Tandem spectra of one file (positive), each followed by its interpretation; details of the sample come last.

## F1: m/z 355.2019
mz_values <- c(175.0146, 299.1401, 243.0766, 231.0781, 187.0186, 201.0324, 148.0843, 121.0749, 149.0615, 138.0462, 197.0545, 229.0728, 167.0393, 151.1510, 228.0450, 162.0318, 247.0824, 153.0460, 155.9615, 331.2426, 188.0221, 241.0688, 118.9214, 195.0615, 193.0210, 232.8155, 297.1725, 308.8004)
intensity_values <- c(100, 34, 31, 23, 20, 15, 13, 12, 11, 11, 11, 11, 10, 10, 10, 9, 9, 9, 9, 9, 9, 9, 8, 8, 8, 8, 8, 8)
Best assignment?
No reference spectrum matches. Tentative formulas, best first: C21H27N2O3+ (score 0.29, explains 59%). Precursor loses C4H8 to 299.1401. RT 7.1 min.

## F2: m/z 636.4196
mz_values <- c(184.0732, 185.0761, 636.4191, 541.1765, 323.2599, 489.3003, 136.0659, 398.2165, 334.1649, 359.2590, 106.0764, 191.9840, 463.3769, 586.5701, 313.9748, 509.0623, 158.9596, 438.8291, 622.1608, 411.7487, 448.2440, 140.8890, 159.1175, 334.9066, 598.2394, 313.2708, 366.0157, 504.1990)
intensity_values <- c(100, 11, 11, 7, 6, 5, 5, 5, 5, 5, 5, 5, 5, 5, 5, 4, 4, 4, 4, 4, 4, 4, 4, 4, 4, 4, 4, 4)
label <- c("C5H15NO4P+", NA, "C32H63NO9P+ (precursor)", NA, "C20H35O3+", "C25H46O7P+", NA, NA, NA, NA, NA, NA, "C29H51O4+", NA, NA, NA, NA, NA, NA, NA, "C21H39NO7P+", NA, "C12H15+", NA, NA, NA, NA, NA)
Identity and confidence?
Tentatively the lipid PC 24:1;O (C32H62NO9P, [M+H]+). This scan alone may not settle the call. RT 7.2 min.

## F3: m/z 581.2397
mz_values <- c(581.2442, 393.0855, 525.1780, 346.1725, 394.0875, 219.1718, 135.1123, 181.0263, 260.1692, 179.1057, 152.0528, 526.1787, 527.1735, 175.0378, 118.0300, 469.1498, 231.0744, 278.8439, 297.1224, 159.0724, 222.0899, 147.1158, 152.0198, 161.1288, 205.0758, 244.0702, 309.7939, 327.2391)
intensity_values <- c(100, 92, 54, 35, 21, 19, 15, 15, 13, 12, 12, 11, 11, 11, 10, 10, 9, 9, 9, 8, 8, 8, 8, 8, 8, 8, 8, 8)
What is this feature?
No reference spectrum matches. Formula: undetermined. Precursor loses C4H8 to 525.1780. Low-mass fragments fit 135.1123 C5H15N2O2+. RT 7.2 min.

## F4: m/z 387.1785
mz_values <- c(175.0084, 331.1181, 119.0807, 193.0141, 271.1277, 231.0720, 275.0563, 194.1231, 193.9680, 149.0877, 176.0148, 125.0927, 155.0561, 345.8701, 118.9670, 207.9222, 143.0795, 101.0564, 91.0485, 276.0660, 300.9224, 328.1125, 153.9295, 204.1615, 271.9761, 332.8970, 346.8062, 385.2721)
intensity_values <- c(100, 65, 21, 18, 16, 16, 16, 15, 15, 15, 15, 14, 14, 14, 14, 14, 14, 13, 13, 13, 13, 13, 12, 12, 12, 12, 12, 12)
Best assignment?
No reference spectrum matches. Formula: undetermined. Precursor loses C4H8 to 331.1181. Low-mass fragments fit 119.0807 C4H11N2O2+. RT 7.2 min.

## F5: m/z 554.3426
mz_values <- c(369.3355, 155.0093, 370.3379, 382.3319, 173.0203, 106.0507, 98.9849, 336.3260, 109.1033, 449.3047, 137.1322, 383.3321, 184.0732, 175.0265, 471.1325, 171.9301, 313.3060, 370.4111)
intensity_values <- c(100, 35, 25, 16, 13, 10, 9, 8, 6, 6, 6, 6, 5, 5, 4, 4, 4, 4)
label <- c("C23H45O3+", NA, NA, "C23H44NO3+", "C3H10O6P+", "C3H8NO3+", "H4O4P+", "C22H42NO+", NA, "C23H46O6P+", "C10H17+", NA, "C5H15NO4P+", NA, NA, NA, NA, NA)
Annotation?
Probably LPS 20:0, C26H52NO9P, as [M+H]+. RT 7.6 min.

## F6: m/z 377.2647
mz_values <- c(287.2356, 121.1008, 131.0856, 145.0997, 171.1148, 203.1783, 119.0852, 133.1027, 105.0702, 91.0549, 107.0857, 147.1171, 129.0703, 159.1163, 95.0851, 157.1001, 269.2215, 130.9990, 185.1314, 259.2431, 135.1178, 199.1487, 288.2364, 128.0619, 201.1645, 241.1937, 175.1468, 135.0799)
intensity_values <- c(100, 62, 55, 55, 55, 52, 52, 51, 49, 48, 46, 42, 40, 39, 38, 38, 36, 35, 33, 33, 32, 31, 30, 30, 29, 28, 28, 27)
label <- c("C18H32NaO+ (loss of C3H6O3)", "C9H13+", "C10H11+", NA, NA, NA, "C9H11+", NA, "C8H9+", "C7H7+", "C8H11+", "C11H15+", "C10H9+", "C12H15+", "C7H11+", NA, NA, NA, NA, "C19H31+", "C10H15+", "C15H19+", NA, "C10H8+•", "C15H21+", NA, NA, "C9H11O+")
What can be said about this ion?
Tentatively the lipid MG 18:2 (C21H38O4, [M+Na]+). This ion alone may not settle the call. RT 7.6 min.

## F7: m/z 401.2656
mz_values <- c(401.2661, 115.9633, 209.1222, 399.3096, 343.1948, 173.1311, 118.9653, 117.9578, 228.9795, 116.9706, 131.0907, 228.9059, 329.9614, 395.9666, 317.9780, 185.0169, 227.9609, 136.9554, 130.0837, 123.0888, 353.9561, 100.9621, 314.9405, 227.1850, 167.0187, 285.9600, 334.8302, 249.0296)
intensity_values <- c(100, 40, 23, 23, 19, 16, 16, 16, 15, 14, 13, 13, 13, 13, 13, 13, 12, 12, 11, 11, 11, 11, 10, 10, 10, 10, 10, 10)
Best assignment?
Composition C23H38NaO4+; not identified further. This ion alone may not settle the call. Much of the strong signal is not assigned to this ion. RT 7.6 min.

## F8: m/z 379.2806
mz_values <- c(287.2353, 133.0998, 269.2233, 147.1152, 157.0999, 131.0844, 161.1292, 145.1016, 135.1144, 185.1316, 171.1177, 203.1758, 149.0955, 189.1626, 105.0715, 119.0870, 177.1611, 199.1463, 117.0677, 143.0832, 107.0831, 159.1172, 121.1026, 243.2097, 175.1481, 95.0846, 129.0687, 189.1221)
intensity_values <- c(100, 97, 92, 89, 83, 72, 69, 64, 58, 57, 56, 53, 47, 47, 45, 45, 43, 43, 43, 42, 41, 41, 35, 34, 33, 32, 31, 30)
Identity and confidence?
Best ion formula, uncertain: C23H39O4+. This scan alone may not settle the call. RT 7.7 min.

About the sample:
Sample origin: Homo sapiens
Instrument: maXis
Sample: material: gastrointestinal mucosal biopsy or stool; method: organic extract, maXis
Dataset: Human dataset
